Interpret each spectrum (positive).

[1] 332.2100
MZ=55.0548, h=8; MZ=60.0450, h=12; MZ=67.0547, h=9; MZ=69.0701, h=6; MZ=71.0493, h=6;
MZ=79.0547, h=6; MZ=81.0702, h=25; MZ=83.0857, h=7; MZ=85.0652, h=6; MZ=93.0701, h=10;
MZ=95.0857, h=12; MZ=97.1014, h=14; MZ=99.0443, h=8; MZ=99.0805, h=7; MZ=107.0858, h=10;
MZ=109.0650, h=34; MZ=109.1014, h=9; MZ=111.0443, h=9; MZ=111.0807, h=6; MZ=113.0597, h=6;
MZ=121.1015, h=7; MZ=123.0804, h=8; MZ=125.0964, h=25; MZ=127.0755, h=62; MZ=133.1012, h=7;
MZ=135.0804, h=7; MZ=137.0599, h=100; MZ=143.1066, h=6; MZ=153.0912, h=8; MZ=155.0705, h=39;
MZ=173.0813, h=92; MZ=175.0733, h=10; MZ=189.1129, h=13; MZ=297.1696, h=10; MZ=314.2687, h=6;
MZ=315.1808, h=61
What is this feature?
Small ions: 133.1012 C10H13+, 127.0755 C7H11O2+, 111.0807 C7H11O+, 111.0443 C6H7O2+, 109.1014 C8H13+, 109.0650 C7H9O+, 107.0858 C8H11+, 99.0443 C5H7O2+, 97.1014 C7H13+, 95.0857 C7H11+, 93.0701 C7H9+, 85.0652 C5H9O+, 83.0857 C6H11+, 81.0702 C6H9+, 79.0547 C6H7+, 71.0493 C4H7O+, 69.0701 C5H9+, 67.0547 C5H7+, 60.0450 C2H6NO+, 55.0548 C4H7+. Retention 3.9 min.

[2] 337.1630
MZ=67.0547, h=6, ion=C5H7+; MZ=71.0496, h=7, ion=C4H7O+; MZ=81.0702, h=10, ion=C6H9+; MZ=85.0649, h=6, ion=C5H9O+; MZ=93.0700, h=10, ion=C7H9+;
MZ=95.0493, h=7, ion=C6H7O+; MZ=95.0857, h=14, ion=C7H11+; MZ=97.0650, h=5, ion=C6H9O+; MZ=99.0442, h=17, ion=C5H7O2+; MZ=105.0701, h=8, ion=C8H9+;
MZ=107.0856, h=12, ion=C8H11+; MZ=109.0650, h=11, ion=C7H9O+; MZ=109.1014, h=8, ion=C8H13+; MZ=111.0805, h=5, ion=C7H11O+; MZ=119.0861, h=9, ion=C9H11+;
MZ=121.0650, h=5, ion=C8H9O+; MZ=121.1011, h=6; MZ=123.0805, h=17; MZ=125.0959, h=6; MZ=127.0756, h=7, ion=C7H11O2+;
MZ=133.1012, h=6, ion=C10H13+; MZ=135.0804, h=6, ion=C9H11O+; MZ=137.0962, h=6, ion=C9H13O+; MZ=145.1010, h=7, ion=C11H13+; MZ=147.0805, h=7, ion=C10H11O+;
MZ=147.1170, h=7, ion=C11H15+; MZ=149.0961, h=7, ion=C10H13O+; MZ=151.1232, h=9; MZ=153.0913, h=7, ion=C9H13O2+; MZ=159.1172, h=5, ion=C12H15+;
MZ=163.1115, h=6, ion=C11H15O+; MZ=165.0910, h=10, ion=C10H13O2+; MZ=183.1019, h=6, ion=C10H15O3+; MZ=301.1793, h=5; MZ=319.1905, h=8;
MZ=337.1623, h=100, ion=C16H26NaO6+ (precursor)
What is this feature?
Ion C16H26NaO6+, likely [M+Na]+ of C16H26O6; structure open. A better scan would help confirm this. (p = 0.75). Retention 3.9 min.

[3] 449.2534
MZ=55.0548, h=5, ion=C4H7+; MZ=59.0497, h=5, ion=C3H7O+; MZ=71.0497, h=6, ion=C4H7O+; MZ=81.0701, h=7, ion=C6H9+; MZ=83.0494, h=7, ion=C5H7O+;
MZ=93.0700, h=6, ion=C7H9+; MZ=95.0857, h=9, ion=C7H11+; MZ=97.1013, h=8, ion=C7H13+; MZ=99.0442, h=15, ion=C5H7O2+; MZ=107.0857, h=8, ion=C8H11+;
MZ=109.0650, h=6, ion=C7H9O+; MZ=109.1014, h=5, ion=C8H13+; MZ=111.0807, h=4, ion=C7H11O+; MZ=119.0857, h=10, ion=C9H11+; MZ=123.0806, h=13;
MZ=125.0964, h=14; MZ=135.0804, h=6, ion=C9H11O+; MZ=137.0964, h=7, ion=C9H13O+; MZ=151.0755, h=6, ion=C9H11O2+; MZ=165.0913, h=5, ion=C10H13O2+;
MZ=183.1021, h=4, ion=C10H15O3+; MZ=189.1124, h=9, ion=C9H17O4+; MZ=213.1120, h=5, ion=C11H17O4+; MZ=225.1118, h=6, ion=C12H17O4+; MZ=227.1281, h=18, ion=C12H19O4+;
MZ=228.1322, h=5; MZ=239.1277, h=8, ion=C13H19O4+; MZ=243.1219, h=6, ion=C12H19O5+; MZ=245.1373, h=6, ion=C12H21O5+; MZ=333.1675, h=22;
MZ=391.2106, h=8, ion=C22H31O6+ (C3H6O lost); MZ=413.2177, h=13; MZ=414.2206, h=6; MZ=431.2432, h=5, ion=C25H35O6+ (H2O lost); MZ=447.3465, h=5;
MZ=449.2544, h=100, ion=C25H37O7+ (precursor)
Annotation?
Composition C25H37O7+; not identified further. A better scan would help confirm this. (p = 0.96). Retention 3.9 min.

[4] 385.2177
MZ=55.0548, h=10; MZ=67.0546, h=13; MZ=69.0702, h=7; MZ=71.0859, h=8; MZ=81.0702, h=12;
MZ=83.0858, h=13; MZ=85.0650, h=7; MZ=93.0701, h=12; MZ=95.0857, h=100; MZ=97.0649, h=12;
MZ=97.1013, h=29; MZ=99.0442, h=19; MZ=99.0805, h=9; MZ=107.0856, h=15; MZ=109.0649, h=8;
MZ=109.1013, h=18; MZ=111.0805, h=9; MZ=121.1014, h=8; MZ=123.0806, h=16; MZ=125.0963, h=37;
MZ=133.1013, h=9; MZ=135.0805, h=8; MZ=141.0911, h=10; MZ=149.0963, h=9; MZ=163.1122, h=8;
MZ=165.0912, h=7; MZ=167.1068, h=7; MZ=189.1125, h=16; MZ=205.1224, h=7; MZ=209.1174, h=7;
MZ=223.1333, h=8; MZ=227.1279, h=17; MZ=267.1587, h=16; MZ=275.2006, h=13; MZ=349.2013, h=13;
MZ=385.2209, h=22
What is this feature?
Small ions: 163.1122 C11H15O+, 149.0963 C10H13O+, 133.1013 C10H13+, 109.1013 C8H13+, 109.0649 C7H9O+, 107.0856 C8H11+, 99.0442 C5H7O2+, 97.1013 C7H13+, 97.0649 C6H9O+, 95.0857 C7H11+, 93.0701 C7H9+, 85.0650 C5H9O+, 83.0858 C6H11+, 81.0702 C6H9+, 71.0859 C5H11+, 69.0702 C5H9+, 67.0546 C5H7+, 55.0548 C4H7+. Retention 3.9 min.

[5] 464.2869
MZ=55.0548, h=13, ion=C4H7+; MZ=59.0497, h=12, ion=C3H7O+; MZ=67.0547, h=15, ion=C5H7+; MZ=71.0496, h=22, ion=C4H7O+; MZ=79.0544, h=11, ion=C6H7+;
MZ=81.0702, h=21, ion=C6H9+; MZ=83.0495, h=11, ion=C5H7O+; MZ=83.0857, h=16, ion=C6H11+; MZ=85.0650, h=9, ion=C5H9O+; MZ=93.0701, h=28, ion=C7H9+;
MZ=95.0857, h=19, ion=C7H11+; MZ=97.1014, h=50, ion=C7H13+; MZ=99.0442, h=13, ion=C5H7O2+; MZ=107.0857, h=32, ion=C8H11+; MZ=109.1014, h=15, ion=C8H13+;
MZ=111.0808, h=10, ion=C7H11O+; MZ=121.1013, h=26; MZ=123.0804, h=11; MZ=125.0963, h=96; MZ=135.0805, h=13, ion=C9H11O+;
MZ=139.1118, h=37, ion=C9H15O+; MZ=143.1068, h=15, ion=C8H15O2+; MZ=149.0963, h=20, ion=C10H13O+; MZ=153.0911, h=19, ion=C9H13O2+; MZ=167.1071, h=11, ion=C10H15O2+;
MZ=171.1021, h=21, ion=C9H15O3+; MZ=185.1176, h=19, ion=C10H17O3+; MZ=189.1124, h=86, ion=C9H17O4+; MZ=227.1280, h=69, ion=C12H19O4+; MZ=245.1386, h=56, ion=C12H21O5+;
MZ=249.1093, h=17; MZ=259.1541, h=37, ion=C13H23O5+; MZ=411.2384, h=36, ion=C22H35O7+ (2 H2O + NH3 lost); MZ=429.2491, h=100, ion=C22H37O8+ (H2O + NH3 lost); MZ=430.2517, h=11;
MZ=447.3459, h=10
Identity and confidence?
Best ion formula, uncertain: C22H42NO9+. Retention 3.9 min.

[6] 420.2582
MZ=55.0548, h=5, ion=C4H7+; MZ=67.0547, h=6, ion=C5H7+; MZ=69.0703, h=4; MZ=81.0701, h=6, ion=C6H9+; MZ=83.0857, h=10, ion=C6H11+;
MZ=93.0700, h=4, ion=C7H9+; MZ=95.0857, h=89, ion=C7H11+; MZ=97.0650, h=5, ion=C6H9O+; MZ=97.1014, h=20, ion=C7H13+; MZ=99.0441, h=3;
MZ=99.0807, h=3; MZ=107.0857, h=9, ion=C8H11+; MZ=109.1013, h=14, ion=C8H13+; MZ=111.0805, h=6, ion=C7H11O+; MZ=113.0962, h=5, ion=C7H13O+;
MZ=121.1015, h=3; MZ=123.0806, h=11; MZ=125.0963, h=36; MZ=135.0804, h=4, ion=C9H11O+; MZ=141.0911, h=11, ion=C8H13O2+;
MZ=143.1064, h=3; MZ=153.0913, h=4, ion=C9H13O2+; MZ=159.1020, h=9, ion=C8H15O3+; MZ=171.1017, h=6, ion=C9H15O3+; MZ=175.0968, h=5, ion=C8H15O4+;
MZ=189.1123, h=34, ion=C9H17O4+; MZ=213.1124, h=11, ion=C11H17O4+; MZ=215.1281, h=28, ion=C11H19O4+; MZ=217.1069, h=4; MZ=227.1282, h=100, ion=C12H19O4+;
MZ=228.1318, h=4; MZ=229.1434, h=6, ion=C12H21O4+; MZ=231.1219, h=4; MZ=245.1385, h=50, ion=C12H21O5+; MZ=385.2227, h=76, ion=C20H33O7+ (H2O + NH3 lost);
MZ=386.2263, h=5
What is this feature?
Best ion formula, uncertain: C20H38NO8+. Retention 3.9 min.

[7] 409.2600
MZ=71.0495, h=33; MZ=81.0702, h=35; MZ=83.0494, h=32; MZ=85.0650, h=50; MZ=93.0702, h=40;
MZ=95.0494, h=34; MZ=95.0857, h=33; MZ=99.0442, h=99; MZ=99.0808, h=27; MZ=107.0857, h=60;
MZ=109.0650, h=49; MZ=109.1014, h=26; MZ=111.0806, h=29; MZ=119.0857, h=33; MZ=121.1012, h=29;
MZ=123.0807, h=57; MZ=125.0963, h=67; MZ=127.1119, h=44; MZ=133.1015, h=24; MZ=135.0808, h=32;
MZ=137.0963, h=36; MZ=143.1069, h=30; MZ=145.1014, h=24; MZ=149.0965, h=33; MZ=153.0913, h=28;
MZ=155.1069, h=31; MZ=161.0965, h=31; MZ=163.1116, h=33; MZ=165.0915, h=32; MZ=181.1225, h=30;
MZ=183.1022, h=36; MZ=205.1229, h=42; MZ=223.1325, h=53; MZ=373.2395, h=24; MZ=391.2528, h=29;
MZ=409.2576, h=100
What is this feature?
Mass differences fit 2 H2O to 373.2395. Tentative formulas, best first: C23H37O6+ (100% of fragment height). If C23H37O6+: fragments: 373.2395 C23H33O4+, 223.1325 C13H19O3+, 205.1229 C13H17O2+, 183.1022 C10H15O3+, 181.1225 C11H17O2+, 165.0915 C10H13O2+, 163.1116 C11H15O+, 161.0965 C11H13O+, 155.1069 C9H15O2+, 153.0913 C9H13O2+, 149.0965 C10H13O+, 145.1014 C11H13+, 143.1069 C8H15O2+, 137.0963 C9H13O+, 135.0808 C9H11O+, 133.1015 C10H13+, 127.1119 C8H15O+, 119.0857 C9H11+, 111.0806 C7H11O+, 109.1014 C8H13+, 109.0650 C7H9O+, 107.0857 C8H11+, 99.0808 C6H11O+, 99.0442 C5H7O2+, 95.0857 C7H11+, 95.0494 C6H7O+, 93.0702 C7H9+, 85.0650 C5H9O+, 83.0494 C5H7O+, 81.0702 C6H9+, 71.0495 C4H7O+. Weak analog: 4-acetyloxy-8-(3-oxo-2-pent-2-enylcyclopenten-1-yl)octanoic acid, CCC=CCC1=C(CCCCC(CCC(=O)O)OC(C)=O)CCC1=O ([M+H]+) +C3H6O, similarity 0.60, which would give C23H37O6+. Retention 3.9 min.

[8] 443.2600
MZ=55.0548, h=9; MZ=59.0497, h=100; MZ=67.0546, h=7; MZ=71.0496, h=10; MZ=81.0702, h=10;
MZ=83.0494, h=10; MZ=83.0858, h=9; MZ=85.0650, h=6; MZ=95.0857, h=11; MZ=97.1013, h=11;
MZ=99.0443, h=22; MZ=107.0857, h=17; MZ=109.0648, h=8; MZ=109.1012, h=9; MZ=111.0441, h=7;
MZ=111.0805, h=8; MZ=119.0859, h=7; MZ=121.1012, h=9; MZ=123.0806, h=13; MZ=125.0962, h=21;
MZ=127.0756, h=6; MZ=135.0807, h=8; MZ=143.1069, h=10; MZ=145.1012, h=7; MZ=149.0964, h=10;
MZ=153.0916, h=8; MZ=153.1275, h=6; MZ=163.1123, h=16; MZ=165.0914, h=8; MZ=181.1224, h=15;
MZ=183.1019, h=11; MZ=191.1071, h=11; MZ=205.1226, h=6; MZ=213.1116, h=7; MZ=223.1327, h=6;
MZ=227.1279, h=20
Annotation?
Small ions: 163.1123 C11H15O+, 149.0964 C10H13O+, 145.1012 C11H13+, 143.1069 C8H15O2+, 135.0807 C9H11O+, 127.0756 C7H11O2+, 119.0859 C9H11+, 109.1012 C8H13+, 107.0857 C8H11+, 99.0443 C5H7O2+, 97.1013 C7H13+, 95.0857 C7H11+, 85.0650 C5H9O+, 83.0858 C6H11+, 83.0494 C5H7O+, 81.0702 C6H9+, 71.0496 C4H7O+, 67.0546 C5H7+, 59.0497 C3H7O+, 55.0548 C4H7+. Tentative formulas, best first: C30H35O3+ (94% of fragment height). Retention 3.9 min.

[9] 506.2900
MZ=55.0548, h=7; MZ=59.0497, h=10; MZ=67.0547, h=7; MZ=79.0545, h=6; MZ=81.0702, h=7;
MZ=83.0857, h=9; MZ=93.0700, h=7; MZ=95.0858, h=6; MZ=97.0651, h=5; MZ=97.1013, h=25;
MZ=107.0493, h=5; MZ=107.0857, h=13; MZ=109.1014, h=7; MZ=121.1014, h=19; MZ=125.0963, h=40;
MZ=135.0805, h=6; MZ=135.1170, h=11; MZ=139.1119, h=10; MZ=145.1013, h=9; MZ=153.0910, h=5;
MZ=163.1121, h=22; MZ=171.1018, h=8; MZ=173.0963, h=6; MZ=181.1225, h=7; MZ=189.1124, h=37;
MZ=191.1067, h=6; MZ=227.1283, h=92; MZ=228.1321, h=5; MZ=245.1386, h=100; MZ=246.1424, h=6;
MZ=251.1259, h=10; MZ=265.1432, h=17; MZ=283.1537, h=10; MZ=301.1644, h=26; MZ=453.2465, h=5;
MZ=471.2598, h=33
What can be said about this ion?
Small ions: 163.1121 C11H15O+, 145.1013 C11H13+, 135.1170 C10H15+, 109.1014 C8H13+, 107.0857 C8H11+, 107.0493 C7H7O+, 97.1013 C7H13+, 95.0858 C7H11+, 93.0700 C7H9+, 83.0857 C6H11+, 81.0702 C6H9+, 79.0545 C6H7+, 67.0547 C5H7+, 59.0497 C3H7O+, 55.0548 C4H7+. Retention 3.9 min.

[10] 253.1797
MZ=55.0548, h=23, ion=C4H7+; MZ=57.0705, h=24, ion=C4H9+; MZ=67.0547, h=31, ion=C5H7+; MZ=69.0703, h=52, ion=C5H9+; MZ=71.0859, h=28, ion=C5H11+;
MZ=79.0546, h=22, ion=C6H7+; MZ=81.0702, h=62, ion=C6H9+; MZ=83.0858, h=30, ion=C6H11+; MZ=85.0652, h=22, ion=C5H9O+; MZ=93.0700, h=52, ion=C7H9+;
MZ=95.0857, h=65, ion=C7H11+; MZ=97.0650, h=21, ion=C6H9O+; MZ=97.1013, h=26, ion=C7H13+; MZ=99.0442, h=21, ion=C5H7O2+; MZ=99.0806, h=28, ion=C6H11O+;
MZ=105.0700, h=27, ion=C8H9+; MZ=107.0857, h=60, ion=C8H11+; MZ=109.0652, h=33, ion=C7H9O+; MZ=109.1014, h=55, ion=C8H13+; MZ=119.0858, h=44, ion=C9H11+;
MZ=121.1014, h=37; MZ=123.0805, h=28; MZ=133.1013, h=51, ion=C10H13+; MZ=135.0804, h=46, ion=C9H11O+; MZ=135.1174, h=24, ion=C10H15+;
MZ=136.0871, h=92; MZ=137.1326, h=30, ion=C10H17+; MZ=147.1172, h=32, ion=C11H15+; MZ=155.0819, h=49; MZ=175.1486, h=28, ion=C13H19+ (C2H6O3 lost);
MZ=211.1449, h=100; MZ=212.1475, h=22; MZ=217.1594, h=25, ion=C15H21O+ (2 H2O lost); MZ=235.1338, h=24; MZ=235.1696, h=47, ion=C15H23O2+ (H2O lost);
MZ=253.1793, h=37, ion=C15H25O3+ (precursor)
What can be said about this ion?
Composition C15H25O3+; not identified further. (p = 1.00). Retention 3.9 min.

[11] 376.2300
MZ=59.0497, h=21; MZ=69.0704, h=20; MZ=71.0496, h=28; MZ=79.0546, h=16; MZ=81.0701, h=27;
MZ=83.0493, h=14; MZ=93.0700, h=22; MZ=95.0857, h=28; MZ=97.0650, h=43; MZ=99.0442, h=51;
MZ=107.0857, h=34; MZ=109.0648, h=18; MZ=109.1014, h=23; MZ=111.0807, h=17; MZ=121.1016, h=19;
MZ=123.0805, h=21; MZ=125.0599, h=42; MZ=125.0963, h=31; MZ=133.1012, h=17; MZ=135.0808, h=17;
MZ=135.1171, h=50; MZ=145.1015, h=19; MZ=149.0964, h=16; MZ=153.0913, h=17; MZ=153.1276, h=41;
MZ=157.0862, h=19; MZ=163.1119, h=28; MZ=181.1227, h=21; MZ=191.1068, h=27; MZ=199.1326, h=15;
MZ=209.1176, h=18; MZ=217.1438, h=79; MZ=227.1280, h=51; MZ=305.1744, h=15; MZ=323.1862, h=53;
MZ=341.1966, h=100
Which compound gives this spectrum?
Small ions: 157.0862 C8H13O3+, 153.1276 C10H17O+, 149.0964 C10H13O+, 145.1015 C11H13+, 135.1171 C10H15+, 135.0808 C9H11O+, 133.1012 C10H13+, 125.0599 C7H9O2+, 111.0807 C7H11O+, 109.1014 C8H13+, 107.0857 C8H11+, 99.0442 C5H7O2+, 97.0650 C6H9O+, 95.0857 C7H11+, 93.0700 C7H9+, 83.0493 C5H7O+, 81.0701 C6H9+, 79.0546 C6H7+, 71.0496 C4H7O+, 69.0704 C5H9+, 59.0497 C3H7O+. Retention 3.9 min.

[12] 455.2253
MZ=55.0548, h=1; MZ=67.0546, h=1; MZ=83.0858, h=1, ion=C6H11+; MZ=93.0700, h=1; MZ=97.1014, h=4, ion=C7H13+;
MZ=107.0858, h=1, ion=C8H11+; MZ=109.1013, h=1; MZ=111.0805, h=1; MZ=125.0963, h=7; MZ=135.0805, h=1;
MZ=153.0908, h=1; MZ=171.1016, h=2, ion=C9H15O3+; MZ=189.1123, h=6, ion=C9H17O4+; MZ=211.0944, h=24, ion=C9H16NaO4+; MZ=212.0978, h=1;
MZ=229.0919, h=1; MZ=245.1385, h=5, ion=C12H21O5+; MZ=267.1203, h=18, ion=C12H20NaO5+; MZ=268.1235, h=1; MZ=455.2258, h=100, ion=C21H36NaO9+ (precursor)
What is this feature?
Best ion formula, uncertain: C21H36NaO9+. Retention 4.0 min.

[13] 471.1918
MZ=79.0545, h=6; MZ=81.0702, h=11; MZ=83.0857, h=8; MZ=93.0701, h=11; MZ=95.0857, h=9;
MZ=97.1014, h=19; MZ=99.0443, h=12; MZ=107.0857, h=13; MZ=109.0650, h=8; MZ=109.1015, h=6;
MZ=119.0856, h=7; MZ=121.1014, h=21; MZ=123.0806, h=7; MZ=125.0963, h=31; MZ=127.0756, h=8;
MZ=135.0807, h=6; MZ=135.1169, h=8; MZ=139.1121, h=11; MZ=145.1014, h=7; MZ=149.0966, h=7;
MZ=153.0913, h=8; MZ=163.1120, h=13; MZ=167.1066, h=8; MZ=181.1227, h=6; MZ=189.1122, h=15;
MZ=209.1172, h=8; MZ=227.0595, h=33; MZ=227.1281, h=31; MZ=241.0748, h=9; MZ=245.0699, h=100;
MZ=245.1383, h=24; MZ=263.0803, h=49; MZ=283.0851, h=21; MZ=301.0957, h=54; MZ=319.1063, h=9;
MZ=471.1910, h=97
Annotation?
Small ions: 163.1120 C11H15O+, 149.0966 C10H13O+, 145.1014 C11H13+, 139.1121 C9H15O+, 135.1169 C10H15+, 135.0807 C9H11O+, 127.0756 C7H11O2+, 119.0856 C9H11+, 109.1015 C8H13+, 109.0650 C7H9O+, 107.0857 C8H11+, 99.0443 C5H7O2+, 97.1014 C7H13+, 95.0857 C7H11+, 93.0701 C7H9+, 83.0857 C6H11+, 81.0702 C6H9+, 79.0545 C6H7+. Tentative formulas, best first: C28H27N2O5+ (100% of fragment height). Retention 4.0 min.

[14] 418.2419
MZ=97.1013, h=5, ion=C7H13+; MZ=107.0856, h=19, ion=C8H11+; MZ=121.1013, h=2; MZ=125.0962, h=5; MZ=137.0963, h=2;
MZ=149.0963, h=5, ion=C10H13O+; MZ=167.1069, h=100, ion=C10H15O2+; MZ=168.1103, h=3; MZ=189.1124, h=8, ion=C9H17O4+; MZ=195.1018, h=7, ion=C11H15O3+;
MZ=213.1124, h=13, ion=C11H17O4+
Identity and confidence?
Best ion formula, uncertain: C20H36NO8+. (p = 0.71). Retention 4.0 min.

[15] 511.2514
MZ=59.0497, h=20, ion=C3H7O+; MZ=71.0494, h=4, ion=C4H7O+; MZ=81.0701, h=7, ion=C6H9+; MZ=83.0493, h=6, ion=C5H7O+; MZ=93.0700, h=8, ion=C7H9+;
MZ=95.0493, h=8, ion=C6H7O+; MZ=95.0854, h=5, ion=C7H11+; MZ=97.0647, h=4, ion=C6H9O+; MZ=97.1010, h=5, ion=C7H13+; MZ=99.0442, h=11, ion=C5H7O2+;
MZ=105.0698, h=6, ion=C8H9+; MZ=107.0857, h=9, ion=C8H11+; MZ=109.0652, h=6, ion=C7H9O+; MZ=109.1012, h=5, ion=C8H13+; MZ=111.0804, h=5, ion=C7H11O+;
MZ=119.0855, h=5, ion=C9H11+; MZ=121.1011, h=5; MZ=123.0804, h=7; MZ=125.0964, h=16; MZ=127.0753, h=5, ion=C7H11O2+;
MZ=133.1012, h=5, ion=C10H13+; MZ=135.0804, h=4, ion=C9H11O+; MZ=137.0600, h=7, ion=C8H9O2+; MZ=149.0967, h=6, ion=C10H13O+; MZ=151.0753, h=4, ion=C9H11O2+;
MZ=151.1117, h=4, ion=C10H15O+; MZ=163.1123, h=7, ion=C11H15O+; MZ=165.0912, h=6, ion=C10H13O2+; MZ=167.1066, h=4, ion=C10H15O2+; MZ=183.1029, h=6;
MZ=189.1120, h=6, ion=C9H17O4+; MZ=211.0940, h=5, ion=C9H16NaO4+; MZ=245.1377, h=5, ion=C12H21O5+; MZ=267.1204, h=48, ion=C12H20NaO5+; MZ=323.1465, h=21, ion=C15H24NaO6+;
MZ=511.2505, h=100, ion=C24H40NaO10+ (precursor)
What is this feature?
Best ion formula, uncertain: C24H40NaO10+. (p = 0.88). Retention 4.0 min.

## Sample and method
Organism: Homo sapiens
Acquired on: Q Exactive
Preparation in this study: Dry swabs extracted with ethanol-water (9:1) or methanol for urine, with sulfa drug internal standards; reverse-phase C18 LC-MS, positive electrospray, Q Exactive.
Sample metadata: method: C18 positive ESI, Q Exactive; extract: ethanol-water (9:1); clinical group: healthy; material: nasal cavity
Title: Amerindians UrbanizationGradient
